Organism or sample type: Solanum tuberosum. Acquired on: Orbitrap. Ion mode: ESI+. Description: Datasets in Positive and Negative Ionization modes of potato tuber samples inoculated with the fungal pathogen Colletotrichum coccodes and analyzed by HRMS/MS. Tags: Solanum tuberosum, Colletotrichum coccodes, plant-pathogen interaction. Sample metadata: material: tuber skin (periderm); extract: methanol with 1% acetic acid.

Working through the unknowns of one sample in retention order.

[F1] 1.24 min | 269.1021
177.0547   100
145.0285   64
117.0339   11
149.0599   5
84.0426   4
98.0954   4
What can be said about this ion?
Tentatively 1-feruloyl-glycerol, COc1cc(C=CC(=O)OCC(O)CO)ccc1O or a related isomer (C13H16O6, [M+H]+). Class: Cinnamic acids and derivatives. Estimated probability 0.51.
Candidates for C13H16O6 [M+H]+, with the chance of each: 1-feruloyl-glycerol, COc1cc(C=CC(=O)OCC(O)CO)ccc1O: 0.42; other: 0.58
Fragment ions: 117.0339: C8H5O+; 145.0285: C9H5O2+; 149.0599: C9H9O2+; 177.0547: C10H9O3+

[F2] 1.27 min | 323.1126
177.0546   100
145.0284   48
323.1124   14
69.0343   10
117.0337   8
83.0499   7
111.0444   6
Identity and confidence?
Tentatively COc1cc(C=CC(=O)OC2C(C)OC(O)C(O)C2O)ccc1O or a related isomer (C16H20O8, [M+H-H2O]+). Class: Cinnamic acids and derivatives. Estimated probability 0.52.
Candidates for C16H20O8 [M+H-H2O]+, with the chance of each: COc1cc(C=CC(=O)OC2C(C)OC(O)C(O)C2O)ccc1O: 0.40; COc1cc(C=CC(=O)OC2C(O)C(C)OC(O)C2O)ccc1O: 0.06; COc1cc(C=CC(=O)OC2C(O)OC(C)C(O)C2O)ccc1O: 0.06; other: 0.48
Fragment ions: 69.0343: C4H5O+; 83.0499: C5H7O+; 111.0444: C6H7O2+; 117.0337: C8H5O+; 145.0284: C9H5O2+; 177.0546: C10H9O3+; 323.1124: precursor

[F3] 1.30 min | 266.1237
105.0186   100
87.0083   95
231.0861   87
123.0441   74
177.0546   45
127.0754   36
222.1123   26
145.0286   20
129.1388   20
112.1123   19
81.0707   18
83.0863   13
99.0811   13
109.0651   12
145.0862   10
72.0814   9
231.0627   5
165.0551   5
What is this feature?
Likely formula C10H16O7 ([M+NH4]+, ion C10H20NO7+). Estimated probability 0.86.
Fragment ions: 81.0707: C6H9+; 83.0863: C6H11+; 87.0083: C3H3O3+; 99.0811: C6H11O+; 105.0186: C3H5O4+; 109.0651: C7H9O+; 123.0441: C7H7O2+; 127.0754: C7H11O2+; 145.0286: C9H5O2+; 145.0862: C7H13O3+; 165.0551: C9H9O3+; 177.0546: C10H9O3+; 231.0861: C10H15O6+

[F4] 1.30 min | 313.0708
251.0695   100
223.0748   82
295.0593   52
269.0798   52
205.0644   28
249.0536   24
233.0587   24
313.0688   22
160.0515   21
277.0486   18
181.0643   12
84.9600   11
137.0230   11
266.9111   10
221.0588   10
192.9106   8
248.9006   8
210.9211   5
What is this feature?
Tentative composition C17H13O6+. Possibly formed in the source.

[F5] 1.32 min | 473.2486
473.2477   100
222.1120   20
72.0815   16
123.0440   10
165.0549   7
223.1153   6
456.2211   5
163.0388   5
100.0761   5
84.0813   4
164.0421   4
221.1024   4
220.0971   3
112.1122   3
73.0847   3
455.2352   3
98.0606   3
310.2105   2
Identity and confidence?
Tentatively O=C(C=Cc1ccc(O)c(O)c1)NCCCCNCCCNC(=O)CCc1ccc(O)c(O)c1 (C25H33N3O6, [M+H]+). The selected precursor is its M+1 isotope peak. Estimated probability 0.52.

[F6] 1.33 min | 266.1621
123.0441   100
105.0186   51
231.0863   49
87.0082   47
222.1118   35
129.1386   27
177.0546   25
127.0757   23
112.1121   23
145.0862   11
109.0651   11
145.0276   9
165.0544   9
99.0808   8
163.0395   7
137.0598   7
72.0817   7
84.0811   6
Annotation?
Low-mass fragments fit 129.1386 C7H17N2+, 112.1121 C7H14N+, 105.0186 C3H5O4+, 99.0808 C6H11O+, 84.0811 C5H10N+, 72.0817 C4H10N+. No confident formula. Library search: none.

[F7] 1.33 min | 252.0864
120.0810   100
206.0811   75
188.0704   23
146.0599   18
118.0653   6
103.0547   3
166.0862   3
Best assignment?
[M+H]+ of C12H13NO5, probably n-carboxyacetyl-d-phenylalanine, O=C(O)CC(=O)NC(Cc1ccccc1)C(=O)O. Class: Carboxylic acids and derivatives. Estimated probability 0.75.
Candidates for C12H13NO5 [M+H]+, with the chance of each: n-carboxyacetyl-d-phenylalanine, O=C(O)CC(=O)NC(Cc1ccccc1)C(=O)O: 0.75; other: 0.25
Fragment ions: 118.0653: C8H8N+; 120.0810: C8H10N+ phenylalanine immonium; 146.0599: C9H8NO+; 188.0704: C11H10NO2+; 206.0811: C11H12NO3+

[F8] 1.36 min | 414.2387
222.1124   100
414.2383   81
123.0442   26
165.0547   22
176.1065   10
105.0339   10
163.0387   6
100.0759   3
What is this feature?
Likely formula C23H31N3O4 ([M+H]+, ion C23H32N3O4+). Class: Benzene and substituted derivatives. Estimated probability 0.88.
Candidates for C23H31N3O4 [M+H]+, with the chance of each: O=C(CCc1ccc(O)c(O)c1)NCCCNCCCCNC(=O)c1ccccc1 (in silico): 0.20; other: 0.80
Fragment ions: 105.0339: C7H5O+; 123.0442: C7H7O2+; 163.0387: C9H7O3+; 165.0547: C9H9O3+; 176.1065: C11H14NO+; 222.1124: C12H16NO3+; 414.2383: precursor

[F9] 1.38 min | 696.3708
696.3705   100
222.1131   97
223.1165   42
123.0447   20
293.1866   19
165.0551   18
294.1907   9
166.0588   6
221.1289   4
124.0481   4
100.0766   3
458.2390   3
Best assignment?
Likely formula C37H50N4O9 ([M+H]+, ion C37H51N4O9+). Class: Phenols. The selected precursor is its M+1 isotope peak. Estimated probability 0.89.

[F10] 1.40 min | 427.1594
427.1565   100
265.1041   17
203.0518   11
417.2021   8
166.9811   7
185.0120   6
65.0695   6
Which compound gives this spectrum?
Composition C18H28NaO10+; not identified further. This scan alone may not settle the call.

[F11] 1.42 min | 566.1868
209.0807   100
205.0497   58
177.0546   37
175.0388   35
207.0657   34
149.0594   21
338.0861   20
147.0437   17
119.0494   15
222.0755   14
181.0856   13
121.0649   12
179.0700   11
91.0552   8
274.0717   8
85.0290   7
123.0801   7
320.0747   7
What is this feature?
Tentative composition C26H32NO13+. Estimated probability 0.77.
Fragment ions: 85.0290: C4H5O2+; 91.0552: C7H7+; 119.0494: C8H7O+; 121.0649: C8H9O+; 123.0801: C8H11O+; 147.0437: C9H7O2+; 149.0594: C9H9O2+; 175.0388: C10H7O3+; 177.0546: C10H9O3+; 179.0700: C10H11O3+; 181.0856: C10H13O3+; 205.0497: C11H9O4+; 207.0657: C11H11O4+; 209.0807: C11H13O4+; 222.0755: C11H12NO4+; 274.0717: C14H12NO5+

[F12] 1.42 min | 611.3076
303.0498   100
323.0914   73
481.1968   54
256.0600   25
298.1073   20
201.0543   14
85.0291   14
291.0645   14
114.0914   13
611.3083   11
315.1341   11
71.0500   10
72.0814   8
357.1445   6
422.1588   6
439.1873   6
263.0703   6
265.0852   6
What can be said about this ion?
Likely formula C32H42N4O8 ([M+H]+, ion C32H43N4O8+). Estimated probability 0.74.
Candidates for C32H42N4O8 [M+H]+, with the chance of each: COc1cc(C2c3cc(O)c(OC)cc3C=C(C(=O)NCCCCNC(C)=O)C2C(=O)NCCCCNC(C)=O)ccc1O (in silico): 0.18; other: 0.82
Fragment ions: 71.0500: C4H7O+; 72.0814: C4H10N+; 85.0291: C4H5O2+; 114.0914: C6H12NO+; 201.0543: C12H9O3+; 263.0703: C17H11O3+; 298.1073: C17H16NO4+; 303.0498: C15H11O7+; 315.1341: C17H19N2O4+; 323.0914: C19H15O5+; 357.1445: C19H21N2O5+; 439.1873: C24H27N2O6+; 481.1968: C26H29N2O7+; 611.3083: precursor

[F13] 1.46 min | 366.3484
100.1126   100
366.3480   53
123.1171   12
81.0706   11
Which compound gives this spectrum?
Formula candidates: C22H44N3O+, score 0.83. If right, neutral C22H43N3O, [M+H]+. Assuming C22H44N3O+: fragment formulas: 123.1171 C9H15+, 100.1126 C6H14N+, 81.0706 C6H9+. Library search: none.

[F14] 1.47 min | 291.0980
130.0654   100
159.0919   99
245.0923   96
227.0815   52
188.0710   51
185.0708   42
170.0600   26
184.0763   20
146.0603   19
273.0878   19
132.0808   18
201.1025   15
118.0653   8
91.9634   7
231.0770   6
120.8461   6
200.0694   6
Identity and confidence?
Tentatively Malonyltryptophan, O=C(O)CC(=O)NC(Cc1c[nH]c2ccccc12)C(=O)O (C14H14N2O5, [M+H]+). Class: Carboxylic acids and derivatives. Estimated probability 0.68.
Candidates for C14H14N2O5 [M+H]+, with the chance of each: Malonyltryptophan, O=C(O)CC(=O)NC(Cc1c[nH]c2ccccc12)C(=O)O: 0.68; other: 0.32
Fragment ions: 118.0653: C8H8N+; 130.0654: C9H8N+; 132.0808: C9H10N+; 146.0603: C9H8NO+; 159.0919: C10H11N2+; 170.0600: C11H8NO+; 184.0763: C12H10NO+; 185.0708: C11H9N2O+; 188.0710: C11H10NO2+; 201.1025: C12H13N2O+; 227.0815: C13H11N2O2+; 231.0770: C12H11N2O3+; 245.0923: C13H13N2O3+; 273.0878: C14H13N2O4+

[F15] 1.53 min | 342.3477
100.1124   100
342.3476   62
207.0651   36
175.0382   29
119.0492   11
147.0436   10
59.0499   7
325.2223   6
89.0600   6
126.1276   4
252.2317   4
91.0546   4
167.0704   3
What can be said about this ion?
Low-mass fragments fit 100.1124 C6H14N+, 89.0600 C4H9O2+, 59.0499 C3H7O+. No confident formula. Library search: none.

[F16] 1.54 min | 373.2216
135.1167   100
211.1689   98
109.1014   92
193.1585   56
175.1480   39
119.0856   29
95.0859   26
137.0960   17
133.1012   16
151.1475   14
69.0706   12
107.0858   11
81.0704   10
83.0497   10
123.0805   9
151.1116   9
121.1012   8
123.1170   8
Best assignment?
Likely formula C19H32O7 ([M+H]+, ion C19H33O7+). Class: Fatty Acyls. Estimated probability 0.98.
Candidates for C19H32O7 [M+H]+, with the chance of each: CC1=CC(=O)CC(C)(C)C1CCC(C)OC1OC(CO)C(O)C(O)C1O: 0.12; other: 0.88
Fragment ions: 69.0706: C5H9+; 81.0704: C6H9+; 83.0497: C5H7O+; 95.0859: C7H11+; 107.0858: C8H11+; 109.1014: C8H13+; 119.0856: C9H11+; 121.1012: C9H13+; 123.0805: C8H11O+; 123.1170: C9H15+; 133.1012: C10H13+; 135.1167: C10H15+; 137.0960: C9H13O+; 151.1116: C10H15O+; 151.1475: C11H19+; 175.1480: C13H19+; 193.1585: C13H21O+; 211.1689: C13H23O2+

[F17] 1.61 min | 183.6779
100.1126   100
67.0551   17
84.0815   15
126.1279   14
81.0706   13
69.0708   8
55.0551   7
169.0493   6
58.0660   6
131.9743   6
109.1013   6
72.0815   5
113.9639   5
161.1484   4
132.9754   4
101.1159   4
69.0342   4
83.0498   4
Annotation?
No confident formula. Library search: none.

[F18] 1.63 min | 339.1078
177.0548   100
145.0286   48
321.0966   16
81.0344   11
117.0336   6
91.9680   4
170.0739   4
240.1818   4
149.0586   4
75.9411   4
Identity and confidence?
Tentatively HY-N2723, COc1cc(C=CC(=O)OCC2OC(O)C(O)C(O)C2O)ccc1O or a related isomer (C16H20O9, [M+H-H2O]+). Class: Cinnamic acids and derivatives. Estimated probability 0.51.
Candidates for C16H20O9 [M+H-H2O]+, with the chance of each: HY-N2723, COc1cc(C=CC(=O)OCC2OC(O)C(O)C(O)C2O)ccc1O: 0.19; Feruloyl Hexoside, COc1cc(C=CC(=O)OC2OC(CO)C(O)C(O)C2O)ccc1O: 0.14; other: 0.67
Fragment ions: 81.0344: C5H5O+; 117.0336: C8H5O+; 145.0286: C9H5O2+; 177.0548: C10H9O3+; 321.0966: C16H17O7+

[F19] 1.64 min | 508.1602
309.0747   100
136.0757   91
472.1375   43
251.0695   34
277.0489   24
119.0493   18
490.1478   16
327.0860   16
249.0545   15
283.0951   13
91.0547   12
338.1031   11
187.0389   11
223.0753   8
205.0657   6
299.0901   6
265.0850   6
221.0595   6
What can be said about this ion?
Likely formula C27H25NO9 ([M+H]+, ion C27H26NO9+).

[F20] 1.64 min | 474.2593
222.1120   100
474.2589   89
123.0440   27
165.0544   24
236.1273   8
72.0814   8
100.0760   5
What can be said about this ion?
[M+H]+ of C25H35N3O6, probably Di-dihydrocaffeoyl spermidine, O=C(CCc1ccc(O)c(O)c1)NCCCCNCCCNC(=O)CCc1ccc(O)c(O)c1. Class: Phenols. Estimated probability 0.82.
Candidates for C25H35N3O6 [M+H]+, with the chance of each: Di-dihydrocaffeoyl spermidine, O=C(CCc1ccc(O)c(O)c1)NCCCCNCCCNC(=O)CCc1ccc(O)c(O)c1: 0.82; NCCCCN(CCCNC(=O)CCc1ccc(O)c(O)c1)C(=O)CCc1ccc(O)c(O)c1: 0.06; NCCCNCCCCN(C(=O)CCc1ccc(O)c(O)c1)C(=O)CCc1ccc(O)c(O)c1: 0.03; NCCCN(CCCCNC(=O)CCc1ccc(O)c(O)c1)C(=O)CCc1ccc(O)c(O)c1: 0.03; other: 0.06
Fragment ions: 72.0814: C4H10N+; 100.0760: C5H10NO+; 123.0440: C7H7O2+ (piece *Cc1ccc(O)c(O)c1); 165.0544: C9H9O3+ (piece *C(=O)CCc1ccc(O)c(O)c1); 222.1120: C12H16NO3+ (piece *CCCNC(=O)CCc1ccc(O)c(O)c1); 474.2589: precursor

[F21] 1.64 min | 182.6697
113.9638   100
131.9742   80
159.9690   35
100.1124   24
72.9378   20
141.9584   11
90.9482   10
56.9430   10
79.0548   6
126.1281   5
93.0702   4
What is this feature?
Reads as inorganic or metal-containing ion. Estimated probability 0.80.

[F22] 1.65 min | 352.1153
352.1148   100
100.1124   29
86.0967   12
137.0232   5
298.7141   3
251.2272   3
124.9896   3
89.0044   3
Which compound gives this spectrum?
Likely formula C18H19NO5 ([M+Na]+, ion C18H19NNaO5+). This ion alone may not settle the call. Estimated probability 0.84.
Fragment ions: 86.0967: C5H12N+; 100.1124: C6H14N+; 137.0232: C7H5O3+; 352.1148: precursor

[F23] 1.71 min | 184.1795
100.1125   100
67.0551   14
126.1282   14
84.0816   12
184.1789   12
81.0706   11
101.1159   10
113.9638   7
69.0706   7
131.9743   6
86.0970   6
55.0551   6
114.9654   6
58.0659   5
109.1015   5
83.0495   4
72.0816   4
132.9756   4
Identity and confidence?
Low-mass fragments fit 126.1282 C8H16N+, 109.1015 C8H13+, 100.1125 C6H14N+, 86.0970 C5H12N+. No confident formula. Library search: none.

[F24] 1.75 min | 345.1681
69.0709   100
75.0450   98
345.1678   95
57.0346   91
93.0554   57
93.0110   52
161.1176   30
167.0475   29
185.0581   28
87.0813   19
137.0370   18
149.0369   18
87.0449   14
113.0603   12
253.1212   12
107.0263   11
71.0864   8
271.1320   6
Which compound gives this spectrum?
Low-mass fragments fit 113.0603 C6H9O2+, 93.0554 C3H9O3+, 87.0813 C5H11O+, 87.0449 C4H7O2+, 75.0450 C3H7O2+, 71.0864 C5H11+, 69.0709 C5H9+. No confident formula. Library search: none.

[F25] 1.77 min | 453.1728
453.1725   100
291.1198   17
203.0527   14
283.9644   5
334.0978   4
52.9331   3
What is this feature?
Tentative composition C20H30NaO10+. Estimated probability 0.89.
Candidates for C20H30O10 [M+Na]+, with the chance of each: CC=C1C(OC2OC(CO)C(O)C(O)C2O)OC=C(C(C)=O)C1CC(=O)OCCC: 0.10; CC(C=CC(=O)O)=CC=CCC(OC1OC(CO)C(O)C(O)C1O)C(C)CC(=O)O: 0.05; CC=C1C(OC2OC(CO)C(O)C(O)C2O)CC=C(C(=O)OC)C1(C)CC(=O)OC: 0.04; other: 0.81
Fragment ions: 203.0527: C6H12NaO6+; 291.1198: C14H20NaO5+; 453.1725: precursor
